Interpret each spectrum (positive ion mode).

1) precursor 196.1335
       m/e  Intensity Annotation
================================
    70.066          2   C4H8N+
    86.060          2  C4H8NO+
   102.022          1
   111.092          3
   122.060          1 C7H8NO+ (loss of C4H10O)
   122.096          3 C8H12N+ (loss of C3H6O2)
   134.096          4 C9H12N+ (loss of C2H6O2)
   135.091          3
   136.075          3 C8H10NO+ (loss of C3H8O)
   136.112          2 C9H14N+ (loss of C2H4O2)
   138.091          3 C8H12NO+ (loss of C3H6O)
   150.091          3
   150.127          3 C10H16N+ (loss of CH2O2)
   152.107          2 C9H14NO+ (loss of C2H4O)
   172.942          2
   172.993          2
   178.084          3
   178.097          5
   178.123          6 C11H16NO+ (loss of H2O)
   181.121          2
   190.987          1
   196.133        100 C11H18NO2+ precursor
ID: Ion formula probably C11H18NO2+. RT = 50 s

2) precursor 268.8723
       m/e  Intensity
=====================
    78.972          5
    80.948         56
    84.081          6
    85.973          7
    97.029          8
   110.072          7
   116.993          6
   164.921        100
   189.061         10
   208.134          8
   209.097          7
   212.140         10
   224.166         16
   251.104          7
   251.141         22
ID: Reads as inorganic or metal-containing ion. A better scan would help confirm this. RT = 48 s

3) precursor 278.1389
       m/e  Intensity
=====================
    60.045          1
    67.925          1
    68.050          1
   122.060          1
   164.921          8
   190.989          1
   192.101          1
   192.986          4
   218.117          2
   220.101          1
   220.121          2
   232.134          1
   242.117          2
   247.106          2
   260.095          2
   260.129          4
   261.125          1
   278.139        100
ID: Ion formula probably C15H20NO4+. RT = 50 s

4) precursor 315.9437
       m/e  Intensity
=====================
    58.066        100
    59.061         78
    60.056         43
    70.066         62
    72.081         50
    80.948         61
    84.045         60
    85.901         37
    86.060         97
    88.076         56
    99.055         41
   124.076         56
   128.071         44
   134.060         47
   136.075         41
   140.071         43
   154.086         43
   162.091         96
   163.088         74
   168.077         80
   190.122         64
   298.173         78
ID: Reads as inorganic or metal-containing ion. A better scan would help confirm this. RT = 49 s

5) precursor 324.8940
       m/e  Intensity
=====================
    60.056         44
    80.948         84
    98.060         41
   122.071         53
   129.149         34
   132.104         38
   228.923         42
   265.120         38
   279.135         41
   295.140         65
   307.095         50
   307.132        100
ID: Reads as inorganic or metal-containing ion. A better scan would help confirm this. RT = 48 s

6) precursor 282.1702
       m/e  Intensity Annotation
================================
    64.016          5
    70.066          1   C4H8N+
    74.097          2  C4H12N+
    80.098          1
    80.948          1
    89.983          1    CNO4+
   115.017          1
   136.061          1 C4H10NO4+
   148.074          1
   162.090          1
   164.920          2
   218.118          1 C13H16NO2+ (loss of C2H8O2)
   219.788          3
   264.084          1
   264.129          1
   264.160          3 C15H22NO3+ (loss of H2O)
   282.170        100 C15H24NO4+ precursor
ID: C15H24NO4+; most likely C15H23NO4 as [M+H]+. No structure assigned. RT = 50 s.
Chance of each structure for C15H23NO4 [M+H]+: ethyl 4-[bis(2-hydroxypropyl)amino]benzoate, CCOC(=O)c1ccc(N(CC(C)O)CC(C)O)cc1, p=0.21; something else, p=0.79

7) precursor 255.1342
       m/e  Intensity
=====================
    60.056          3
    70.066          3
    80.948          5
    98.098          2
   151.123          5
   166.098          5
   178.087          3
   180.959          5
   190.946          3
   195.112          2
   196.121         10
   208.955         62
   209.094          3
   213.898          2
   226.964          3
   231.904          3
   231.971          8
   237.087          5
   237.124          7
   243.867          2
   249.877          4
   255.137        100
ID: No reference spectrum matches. No formula scored well. Neutral losses: H2O to 237.124. Small ions: 151.123 C9H15N2+, 70.066 C4H8N+. RT = 51 s

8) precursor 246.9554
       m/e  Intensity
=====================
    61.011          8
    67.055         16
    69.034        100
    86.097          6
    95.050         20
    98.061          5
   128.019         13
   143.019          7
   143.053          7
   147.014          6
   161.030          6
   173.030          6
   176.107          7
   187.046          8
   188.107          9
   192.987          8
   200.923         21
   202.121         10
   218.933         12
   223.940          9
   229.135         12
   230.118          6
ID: Reads as inorganic or metal-containing ion. A better scan would help confirm this. RT = 48 s

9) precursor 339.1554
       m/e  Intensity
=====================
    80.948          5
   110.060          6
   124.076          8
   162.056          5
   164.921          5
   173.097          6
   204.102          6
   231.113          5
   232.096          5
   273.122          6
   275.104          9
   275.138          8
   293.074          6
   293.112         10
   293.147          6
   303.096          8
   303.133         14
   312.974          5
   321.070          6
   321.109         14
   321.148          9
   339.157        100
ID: C16H23N2O6+; most likely C16H22N2O6 as [M+H]+. No structure assigned. RT = 53 s

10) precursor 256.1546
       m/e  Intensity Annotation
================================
    58.066          7   C3H8N+
    70.066          3   C4H8N+
    84.081          3  C5H10N+
    88.076          3 C4H10NO+
    95.086          3   C7H11+
    98.097          5  C6H12N+
   100.076          4 C5H10NO+
   100.112          3  C6H14N+
   112.112         49  C7H14N+
   126.091          3 C7H12NO+
   128.071          3 C6H10NO2+
   196.133          4 C11H18NO2+ (loss of C2H4O2)
   209.956         13
   210.952          3
   222.032          4
   232.899          5
   238.119          4
   238.146          6
   238.180          3
   239.176          3
   250.910          6
   256.155        100 C13H22NO4+ precursor
ID: Ion formula probably C13H22NO4+. RT = 53 s

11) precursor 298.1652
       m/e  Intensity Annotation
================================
    70.066          2   C4H8N+
    78.990          2
    80.949          3
    84.081          2  C5H10N+
    94.066         16   C6H8N+
   105.070          4    C8H9+
   128.071          2 C6H10NO2+
   138.091          2 C8H12NO+
   139.087          2
   145.100          2
   194.104          3 C7H16NO5+
   252.162          2
   280.155          5 C15H22NO4+ (loss of H2O)
   292.928          3
   298.164        100 C15H24NO5+ precursor
ID: C15H24NO5+; most likely C15H23NO5 as [M+H]+. No structure assigned. RT = 51 s.
Chance of each structure for C15H23NO5 [M+H]+: CC1CCC2C(C)C(=O)N(O)C3OC4(C)CCC1C23OO4, p=0.46; something else, p=0.54

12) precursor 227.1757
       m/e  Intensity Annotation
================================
    55.055          6    C4H7+
    83.086          8   C6H11+
   100.112        100  C6H14N+
   152.071          3
   209.092          4
   209.130          5
   209.165         17 C12H21N2O+ (loss of H2O)
   227.176         26 C12H23N2O2+ precursor
ID: Tentatively 1,8-diazacyclotetradecane-2,7-dione, O=C1CCCCC(=O)NCCCCCCN1 (C12H22N2O2, [M+H]+). RT = 51 s.
Chance of each structure for C12H22N2O2 [M+H]+: 1,8-diazacyclotetradecane-2,7-dione, O=C1CCCCC(=O)NCCCCCCN1, p=0.61; something else, p=0.39

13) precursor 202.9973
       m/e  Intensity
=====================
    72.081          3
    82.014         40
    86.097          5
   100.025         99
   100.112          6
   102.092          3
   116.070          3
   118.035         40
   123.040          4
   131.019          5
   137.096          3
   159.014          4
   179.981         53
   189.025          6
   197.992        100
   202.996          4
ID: Reads as magnesium adduct ion (MgC4H7N2O4S+). RT = 48 s

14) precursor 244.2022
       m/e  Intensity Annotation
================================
    55.055          3
    83.086          5   C6H11+
   100.076          4
   100.112        100  C6H14N+
   117.139          4 C6H17N2+
   128.071          6 C6H10NO2+
   209.165         20 C12H21N2O+ (loss of H2O + NH3)
   227.175         16 C12H23N2O2+ (loss of NH3)
   244.202         40 C12H26N3O2+ precursor
ID: Tentatively N'-(6-aminohexyl)hexanediamide, NCCCCCCNC(=O)CCCCC(N)=O (C12H25N3O2, [M+H]+). RT = 51 s.
Chance of each structure for C12H25N3O2 [M+H]+: N'-(6-aminohexyl)hexanediamide, NCCCCCCNC(=O)CCCCC(N)=O, p=0.52; something else, p=0.48

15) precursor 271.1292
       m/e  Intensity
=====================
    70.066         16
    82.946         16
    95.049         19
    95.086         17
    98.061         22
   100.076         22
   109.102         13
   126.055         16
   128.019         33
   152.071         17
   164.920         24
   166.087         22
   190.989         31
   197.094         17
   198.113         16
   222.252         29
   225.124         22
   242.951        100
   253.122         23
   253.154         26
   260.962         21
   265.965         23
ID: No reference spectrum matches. No formula scored well. Neutral losses: CH2O2 to 225.124. Small ions: 166.087 C9H12NO2+, 152.071 C8H10NO2+, 126.055 C6H8NO2+, 109.102 C8H13+, 100.076 C5H10NO+, 95.086 C7H11+, 95.049 C6H7O+. RT = 53 s

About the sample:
Source given for the study: environmental samples
Mass spectrometer: Q Exactive HF
Preparation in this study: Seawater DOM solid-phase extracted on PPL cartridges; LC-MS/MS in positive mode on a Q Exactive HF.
Setting: incubation experiment E1
Material: seawater dissolved organic matter
Method: LC-MS/MS positive mode, Q Exactive HF
Extract: PPL solid-phase extraction
Study: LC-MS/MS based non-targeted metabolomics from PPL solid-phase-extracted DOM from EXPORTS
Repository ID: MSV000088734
